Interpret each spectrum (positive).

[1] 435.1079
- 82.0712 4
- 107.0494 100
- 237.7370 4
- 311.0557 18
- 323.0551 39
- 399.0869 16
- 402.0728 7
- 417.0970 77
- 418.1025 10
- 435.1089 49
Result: C24H19O8+; most likely C24H18O8 as [M+H]+. No structure assigned. tR 225 s.
Peak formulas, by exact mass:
- 107.0494: C7H7O+
- 311.0557: C17H11O6+
- 323.0551: C18H11O6+
- 399.0869: C24H15O6+ (2 H2O lost)
- 417.0970: C24H17O7+ (H2O lost)
- 435.1089: C24H19O8+ precursor

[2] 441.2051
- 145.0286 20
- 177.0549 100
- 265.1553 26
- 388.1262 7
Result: Tentative formulas, best first: C23H30N4O3P+ 0.20. tR 226 s.

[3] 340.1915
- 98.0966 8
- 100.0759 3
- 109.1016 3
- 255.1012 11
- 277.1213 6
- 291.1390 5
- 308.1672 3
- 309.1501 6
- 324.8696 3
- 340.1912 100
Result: Precursor loses CH5N to 309.1501. Tentative formulas, best first: C21H26NO3+ 0.67. Under C21H26NO3+: peaks explained: 309.1501 C20H21O3+, 291.1390 C20H19O2+, 255.1012 C16H15O3+, 109.1016 C8H13+, 100.0759 C5H10NO+, 98.0966 C6H12N+. tR 226 s.

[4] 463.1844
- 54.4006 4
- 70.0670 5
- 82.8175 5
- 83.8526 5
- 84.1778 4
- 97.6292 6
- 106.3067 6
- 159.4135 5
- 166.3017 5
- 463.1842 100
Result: The ion is C24H28N2NaO6+. Another ion of the same compound would help confirm this. tR 227 s.

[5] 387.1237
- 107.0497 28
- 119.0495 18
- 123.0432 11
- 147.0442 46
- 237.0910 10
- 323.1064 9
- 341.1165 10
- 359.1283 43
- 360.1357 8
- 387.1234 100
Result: Tentative composition C24H19O5+. tR 228 s.
Peak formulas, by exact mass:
- 107.0497: C7H7O+
- 119.0495: C8H7O+
- 123.0432: C7H7O2+
- 147.0442: C9H7O2+
- 237.0910: C16H13O2+
- 323.1064: C23H15O2+ (CH2O2 + H2O lost)
- 341.1165: C23H17O3+ (CH2O2 lost)
- 359.1283: C23H19O4+ (CO lost)
- 387.1234: C24H19O5+ precursor

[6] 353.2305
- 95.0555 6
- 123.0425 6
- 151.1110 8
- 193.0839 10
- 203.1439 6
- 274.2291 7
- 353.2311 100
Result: Tentative composition C18H34NaO5+. A better scan would help confirm this. tR 228 s.
Peak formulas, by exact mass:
- 123.0425: C5H8NaO2+
- 151.1110: C10H15O+
- 193.0839: C9H14NaO3+
- 353.2311: C18H34NaO5+ precursor

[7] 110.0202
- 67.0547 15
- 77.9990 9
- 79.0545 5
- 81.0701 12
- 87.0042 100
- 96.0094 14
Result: Likely magnesium adduct ion: MgC2H4N3O+. A better scan would help confirm this. tR 229 s.

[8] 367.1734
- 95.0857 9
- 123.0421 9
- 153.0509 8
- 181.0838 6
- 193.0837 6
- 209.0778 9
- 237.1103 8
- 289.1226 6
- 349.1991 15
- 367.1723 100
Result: Tentative composition C17H28NaO7+. A better scan would help confirm this. tR 238 s.
Peak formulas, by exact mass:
- 95.0857: C7H11+
- 123.0421: C5H8NaO2+
- 181.0838: C8H14NaO3+
- 193.0837: C9H14NaO3+
- 209.0778: C9H14NaO4+
- 237.1103: C11H18NaO4+
- 367.1723: C17H28NaO7+ precursor

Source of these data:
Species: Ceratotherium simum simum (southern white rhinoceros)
Mass spectrometer: Q Exactive
Study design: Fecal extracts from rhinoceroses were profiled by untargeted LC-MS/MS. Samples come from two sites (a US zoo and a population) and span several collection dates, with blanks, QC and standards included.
Run details: method: C18 reverse phase, positive ESI, Q Exactive; extract: methanol-water (1:1); health: healthy; material: feces; sex: male
Dataset: SD Zoo - Rhino fecal samples 2019
Keywords: Rhino, fecal
Repository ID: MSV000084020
